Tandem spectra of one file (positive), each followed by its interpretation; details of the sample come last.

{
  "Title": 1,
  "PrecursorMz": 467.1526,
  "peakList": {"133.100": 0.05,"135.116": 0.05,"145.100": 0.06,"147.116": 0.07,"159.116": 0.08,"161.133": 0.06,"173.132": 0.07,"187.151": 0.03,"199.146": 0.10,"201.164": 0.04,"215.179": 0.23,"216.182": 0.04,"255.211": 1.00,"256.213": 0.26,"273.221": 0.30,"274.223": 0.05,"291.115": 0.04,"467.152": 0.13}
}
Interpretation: C20H28NaO11+; most likely C20H28O11 as [M+Na]+. No structure assigned. This scan alone may not settle the call. Retention 4.8 min.
Annotated peaks: 133.100 C10H13+; 135.116 C10H15+; 145.100 C11H13+; 147.116 C11H15+; 159.116 C12H15+; 161.133 C12H17+; 173.132 C13H17+; 215.179 C16H23+; 467.152 precursor

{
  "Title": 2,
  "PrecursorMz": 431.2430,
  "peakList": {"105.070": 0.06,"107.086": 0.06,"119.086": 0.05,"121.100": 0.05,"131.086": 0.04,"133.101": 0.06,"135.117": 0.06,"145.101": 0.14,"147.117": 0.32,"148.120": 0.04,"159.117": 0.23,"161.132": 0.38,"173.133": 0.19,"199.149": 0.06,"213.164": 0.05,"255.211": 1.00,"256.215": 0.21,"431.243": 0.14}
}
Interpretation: [M+H-2H2O]+ of C25H38O8; probably Androsterone glucuronide, CC12CCC3C(CCC4CC(OC5OC(C(=O)O)C(O)C(O)C5O)CCC43C)C1CCC2=O or a near isomer. Class: Steroids and steroid derivatives. Retention 4.8 min.
Annotated peaks: 105.070 C8H9+; 107.086 C8H11+; 119.086 C9H11+; 121.100 C9H13+; 131.086 C10H11+; 133.101 C10H13+; 135.117 C10H15+; 145.101 C11H13+; 147.117 C11H15+; 159.117 C12H15+; 161.132 C12H17+; 173.133 C13H17+; 213.164 C16H21+; 255.211 C19H27+; 431.243 precursor
Structure candidates for C25H38O8 [M+H-2H2O]+, most likely first: 82% Androsterone glucuronide, CC12CCC3C(CCC4CC(OC5OC(C(=O)O)C(O)C(O)C5O)CCC43C)C1CCC2=O; 6% 5alpha-dihydrotestosterone 17-O-(beta-glucuronate), CC12CCC(=O)CC1CCC1C2CCC2(C)C(OC3OC(C(=O)O)C(O)C(O)C3O)CCC12; 12% other

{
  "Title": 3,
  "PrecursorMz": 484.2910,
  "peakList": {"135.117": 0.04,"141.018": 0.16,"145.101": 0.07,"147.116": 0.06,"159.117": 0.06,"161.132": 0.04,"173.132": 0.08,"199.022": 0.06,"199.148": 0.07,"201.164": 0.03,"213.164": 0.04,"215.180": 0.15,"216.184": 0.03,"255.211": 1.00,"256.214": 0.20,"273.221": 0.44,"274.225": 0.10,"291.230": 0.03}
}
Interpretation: [M+NH4]+ of C25H38O8; probably Androsterone glucuronide, CC12CCC3C(CCC4CC(OC5OC(C(=O)O)C(O)C(O)C5O)CCC43C)C1CCC2=O or a near isomer. Class: Steroids and steroid derivatives. Retention 4.8 min.
Annotated peaks: 135.117 C10H15+; 141.018 C6H5O4+; 145.101 C11H13+; 147.116 C11H15+; 159.117 C12H15+; 161.132 C12H17+; 173.132 C13H17+; 199.148 C15H19+; 215.180 C16H23+; 255.211 C19H27+; 273.221 C19H29O+
Structure candidates for C25H38O8 [M+NH4]+, most likely first: 75% Androsterone glucuronide, CC12CCC3C(CCC4CC(OC5OC(C(=O)O)C(O)C(O)C5O)CCC43C)C1CCC2=O; 5% 5alpha-dihydrotestosterone 17-O-(beta-glucuronate), CC12CCC(=O)CC1CCC1C2CCC2(C)C(OC3OC(C(=O)O)C(O)C(O)C3O)CCC12; 20% other

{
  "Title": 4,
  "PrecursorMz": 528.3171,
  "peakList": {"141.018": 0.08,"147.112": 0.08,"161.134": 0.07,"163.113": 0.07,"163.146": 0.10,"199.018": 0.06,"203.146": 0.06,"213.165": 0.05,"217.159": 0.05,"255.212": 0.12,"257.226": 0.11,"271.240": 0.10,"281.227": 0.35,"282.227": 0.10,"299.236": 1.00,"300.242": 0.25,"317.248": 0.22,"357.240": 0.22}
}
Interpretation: C27H46NO9+; most likely C27H42O9 as [M+NH4]+. No structure assigned. Class: Steroids and steroid derivatives. Retention 5.0 min.
Annotated peaks: 141.018 C6H5O4+; 217.159 C15H21O+; 257.226 C19H29+; 281.227 C21H29+; 299.236 C21H31O+; 317.248 C21H33O2+

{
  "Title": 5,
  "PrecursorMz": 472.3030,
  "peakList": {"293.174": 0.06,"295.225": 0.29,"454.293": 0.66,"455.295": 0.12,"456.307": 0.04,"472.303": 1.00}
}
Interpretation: Ion formula probably C26H43NNaO5+. Retention 5.0 min.
Annotated peaks: 293.174 C17H25O4+; 454.293 C26H41NNaO4+ loss of H2O; 472.303 precursor

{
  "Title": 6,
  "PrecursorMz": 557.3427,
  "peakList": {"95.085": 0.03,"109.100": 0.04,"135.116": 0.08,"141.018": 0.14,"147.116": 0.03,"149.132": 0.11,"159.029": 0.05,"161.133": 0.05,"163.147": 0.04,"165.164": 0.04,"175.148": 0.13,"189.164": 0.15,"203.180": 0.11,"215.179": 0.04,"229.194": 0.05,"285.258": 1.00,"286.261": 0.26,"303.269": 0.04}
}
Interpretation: C28H49N2O9+; most likely C28H45NO9 as [M+NH4]+. No structure assigned. Retention 5.1 min.
Annotated peaks: 109.100 C8H13+; 135.116 C10H15+; 141.018 C6H5O4+; 149.132 C11H17+; 159.029 C6H7O5+; 161.133 C12H17+; 163.147 C12H19+; 165.164 C12H21+; 175.148 C13H19+; 189.164 C14H21+; 203.180 C15H23+; 215.179 C16H23+; 229.194 C17H25+; 285.258 C21H33+; 303.269 C21H35O+
Structure candidates for C28H45NO9 [M+NH4]+, most likely first: 7% CC(OC1OC(C(=O)O)C(O)C(O)C1O)C1CCC2C3CCC4CC(OC(N)=O)CCC4(C)C3CCC12C (in silico); 3% CC(OC(N)=O)C1CCC2C3CCC4CC(OC5OC(C(=O)O)C(O)C(O)C5O)CCC4(C)C3CCC12C (in silico); 90% other

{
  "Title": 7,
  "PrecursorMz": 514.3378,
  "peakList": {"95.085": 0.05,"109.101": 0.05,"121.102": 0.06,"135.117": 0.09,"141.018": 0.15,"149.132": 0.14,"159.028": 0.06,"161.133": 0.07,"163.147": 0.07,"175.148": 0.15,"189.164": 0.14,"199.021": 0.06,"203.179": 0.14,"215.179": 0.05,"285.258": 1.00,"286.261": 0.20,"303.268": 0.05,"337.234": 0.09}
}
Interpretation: Tentatively Pregnanediol glucuronide, CC(O)C1CCC2C3CCC4CC(OC5OC(C(=O)O)C(O)C(O)C5O)CCC4(C)C3CCC12C or a related isomer (C27H44O8, [M+NH4]+). Retention 5.1 min.
Annotated peaks: 95.085 C7H11+; 109.101 C8H13+; 121.102 C9H13+; 135.117 C10H15+; 141.018 C6H5O4+; 149.132 C11H17+; 159.028 C6H7O5+; 161.133 C12H17+; 163.147 C12H19+; 175.148 C13H19+; 189.164 C14H21+; 203.179 C15H23+; 215.179 C16H23+; 285.258 C21H33+; 303.268 C21H35O+
Structure candidates for C27H44O8 [M+NH4]+, most likely first: 57% Pregnanediol glucuronide, CC(O)C1CCC2C3CCC4CC(OC5OC(C(=O)O)C(O)C(O)C5O)CCC4(C)C3CCC12C; 4% CC(O)C1CCC2C3CCC4CC(OC5C(O)OC(C(=O)O)C(O)C5O)CCC4(C)C3CCC12C; 3% CC1CC2CC(OC3OC(C(=O)O)C(O)C(O)C3O)CCC2(C)C2CCC3(C)C(CCC3(C)O)C12; 3% CC(OC1OC(C(=O)O)C(O)C(O)C1O)C1CCC2C3CCC4CC(O)CCC4(C)C3CCC12C (in silico); 33% other

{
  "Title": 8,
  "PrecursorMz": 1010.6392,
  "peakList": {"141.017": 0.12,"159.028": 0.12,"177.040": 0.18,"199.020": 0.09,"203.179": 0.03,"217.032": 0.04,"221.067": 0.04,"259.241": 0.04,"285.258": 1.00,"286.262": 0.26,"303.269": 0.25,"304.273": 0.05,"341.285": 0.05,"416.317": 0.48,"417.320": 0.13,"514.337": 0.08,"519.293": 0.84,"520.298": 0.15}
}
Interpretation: Tentatively Pregnanediol glucuronide, CC(O)C1CCC2C3CCC4CC(OC5OC(C(=O)O)C(O)C(O)C5O)CCC4(C)C3CCC12C or a related isomer (C27H44O8, [2M+NH4]+). Class: Steroids and steroid derivatives. This ion alone may not settle the call. Retention 5.1 min.
Annotated peaks: 141.017 C6H5O4+; 159.028 C6H7O5+; 177.040 C6H9O6+; 259.241 C19H31+; 285.258 C21H33+; 303.269 C21H35O+; 416.317 C26H42NO3+; 514.337 C27H48NO8+; 519.293 C29H43O8+

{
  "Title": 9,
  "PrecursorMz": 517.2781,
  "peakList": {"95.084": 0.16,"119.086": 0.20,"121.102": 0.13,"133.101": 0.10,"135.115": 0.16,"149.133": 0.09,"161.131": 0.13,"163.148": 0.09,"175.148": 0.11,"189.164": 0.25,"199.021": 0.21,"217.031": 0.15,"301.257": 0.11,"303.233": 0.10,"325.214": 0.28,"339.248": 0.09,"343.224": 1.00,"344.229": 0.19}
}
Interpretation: C27H42NaO8+; most likely C27H42O8 as [M+Na]+. No structure assigned. Retention 5.3 min.
Annotated peaks: 119.086 C9H11+; 121.102 C9H13+; 133.101 C10H13+; 149.133 C11H17+; 163.148 C12H19+; 175.148 C13H19+; 189.164 C14H21+; 199.021 C6H8NaO6+; 217.031 C6H10NaO7+; 339.248 C18H36NaO4+; 343.224 C20H32NaO3+
Structure candidates for C27H42O8 [M+Na]+, most likely first: 16% CC(=O)C1CCC2C3CCC4CC(OC5OC(C(=O)O)C(O)C(O)C5O)CCC4(C)C3CCC12C (in silico); 84% other

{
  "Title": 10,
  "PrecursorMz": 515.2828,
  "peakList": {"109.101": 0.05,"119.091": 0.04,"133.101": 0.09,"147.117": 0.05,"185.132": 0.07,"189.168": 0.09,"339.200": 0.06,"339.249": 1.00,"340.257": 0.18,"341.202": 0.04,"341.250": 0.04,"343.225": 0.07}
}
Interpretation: C24H44NaO10+; most likely C24H44O10 as [M+Na]+. No structure assigned. This ion alone may not settle the call. Retention 5.4 min.
Annotated peaks: 109.101 C8H13+; 133.101 C10H13+; 147.117 C11H15+; 185.132 C14H17+; 339.200 C15H31O8+; 339.249 C18H36NaO4+; 343.225 C22H31O3+

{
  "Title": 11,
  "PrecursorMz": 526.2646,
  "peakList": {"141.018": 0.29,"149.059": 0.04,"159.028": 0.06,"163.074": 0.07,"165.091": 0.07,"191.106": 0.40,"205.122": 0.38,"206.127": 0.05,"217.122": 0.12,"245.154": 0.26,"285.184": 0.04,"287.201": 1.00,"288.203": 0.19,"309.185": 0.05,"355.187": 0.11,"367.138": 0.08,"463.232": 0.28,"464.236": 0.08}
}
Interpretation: C26H40NO10+; most likely C26H36O10 as [M+NH4]+. No structure assigned. Class: Prenol lipids. Retention 5.5 min.
Annotated peaks: 141.018 C6H5O4+; 149.059 C9H9O2+; 159.028 C6H7O5+; 163.074 C10H11O2+; 165.091 C10H13O2+; 191.106 C12H15O2+; 205.122 C13H17O2+; 217.122 C14H17O2+; 285.184 C19H25O2+; 287.201 C19H27O2+; 367.138 C18H23O8+; 463.232 C25H35O8+ loss of CH5NO2

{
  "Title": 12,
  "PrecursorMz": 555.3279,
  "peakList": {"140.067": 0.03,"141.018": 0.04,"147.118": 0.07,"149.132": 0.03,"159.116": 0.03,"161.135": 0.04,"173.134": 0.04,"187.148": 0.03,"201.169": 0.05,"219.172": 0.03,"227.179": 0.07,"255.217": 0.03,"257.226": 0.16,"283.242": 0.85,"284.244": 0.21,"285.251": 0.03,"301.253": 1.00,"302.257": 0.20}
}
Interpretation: C28H47N2O9+; most likely C28H43NO9 as [M+NH4]+. No structure assigned. Retention 5.6 min.
Annotated peaks: 227.179 C17H23+; 257.226 C19H29+; 283.242 C21H31+; 301.253 C21H33O+
Structure candidates for C28H43NO9 [M+NH4]+, most likely first: 13% CC(=O)C1CCC2C3CCC4CC(OC(=O)NC5OC(C(=O)O)C(O)C(O)C5O)CCC4(C)C3CCC12C (in silico); 87% other

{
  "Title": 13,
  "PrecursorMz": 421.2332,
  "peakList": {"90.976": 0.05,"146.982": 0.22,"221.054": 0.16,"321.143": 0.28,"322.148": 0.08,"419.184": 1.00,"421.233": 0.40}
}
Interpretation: The ion is C18H39NaO7P+. Retention 6.8 min.

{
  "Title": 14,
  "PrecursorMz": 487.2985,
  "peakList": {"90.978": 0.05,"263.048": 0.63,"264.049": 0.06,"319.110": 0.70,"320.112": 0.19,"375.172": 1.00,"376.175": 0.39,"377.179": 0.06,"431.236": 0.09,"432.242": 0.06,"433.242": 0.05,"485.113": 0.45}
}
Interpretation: [M+H]+ of C29H43O4P; best candidate, uncertain: CC(C)(C)c1cc2c(c(C(C)(C)C)c1)OP(=O)(O)Oc1c(cc(C(C)(C)C)cc1C(C)(C)C)C2. Class: Organic phosphoric acids and derivatives. Retention 7.8 min.
Annotated peaks: 319.110 C17H20O4P+; 375.172 C21H28O4P+
Structure candidates for C29H43O4P [M+H]+, most likely first: 58% CC(C)(C)c1cc2c(c(C(C)(C)C)c1)OP(=O)(O)Oc1c(cc(C(C)(C)C)cc1C(C)(C)C)C2; 42% other

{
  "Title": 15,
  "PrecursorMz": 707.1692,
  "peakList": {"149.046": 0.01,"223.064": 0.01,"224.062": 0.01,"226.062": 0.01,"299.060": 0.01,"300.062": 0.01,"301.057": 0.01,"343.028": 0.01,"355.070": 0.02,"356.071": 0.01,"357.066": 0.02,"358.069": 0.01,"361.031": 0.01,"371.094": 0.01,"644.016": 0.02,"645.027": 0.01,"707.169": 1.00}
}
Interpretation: Reads as siloxane background ion. This scan alone may not settle the call. Retention 9.5 min.

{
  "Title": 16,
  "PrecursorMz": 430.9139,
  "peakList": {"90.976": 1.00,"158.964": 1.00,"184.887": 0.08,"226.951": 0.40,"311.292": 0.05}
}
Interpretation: Likely salt cluster ion: C6H6O12Na7+. Retention 12.1 min.

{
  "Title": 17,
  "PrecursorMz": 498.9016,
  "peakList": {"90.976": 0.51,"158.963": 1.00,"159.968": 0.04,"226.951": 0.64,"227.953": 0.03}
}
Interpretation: Likely salt cluster ion: C7H3O10F6Na6+. Retention 12.1 min.

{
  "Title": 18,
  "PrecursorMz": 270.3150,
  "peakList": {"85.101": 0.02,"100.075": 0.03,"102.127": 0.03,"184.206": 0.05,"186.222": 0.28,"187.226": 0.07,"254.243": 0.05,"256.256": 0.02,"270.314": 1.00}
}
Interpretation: The ion is C18H40N+. This scan alone may not settle the call. Retention 12.2 min.

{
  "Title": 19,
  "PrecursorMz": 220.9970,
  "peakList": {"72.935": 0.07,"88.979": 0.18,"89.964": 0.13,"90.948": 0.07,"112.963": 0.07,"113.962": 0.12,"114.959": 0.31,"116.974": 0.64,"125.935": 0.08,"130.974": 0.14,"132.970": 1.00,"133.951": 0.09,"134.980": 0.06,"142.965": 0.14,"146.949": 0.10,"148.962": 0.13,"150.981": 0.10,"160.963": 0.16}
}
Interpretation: Reads as inorganic or metal-containing ion. Retention 12.3 min.

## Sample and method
Organism: Homo sapiens
Mass spectrometer: maXis
This injection: clinical group: pregnant; material: urine; method: C18 RP-UHPLC, positive, Bruker maXis Impact; treatment: before probiotic supplement
Data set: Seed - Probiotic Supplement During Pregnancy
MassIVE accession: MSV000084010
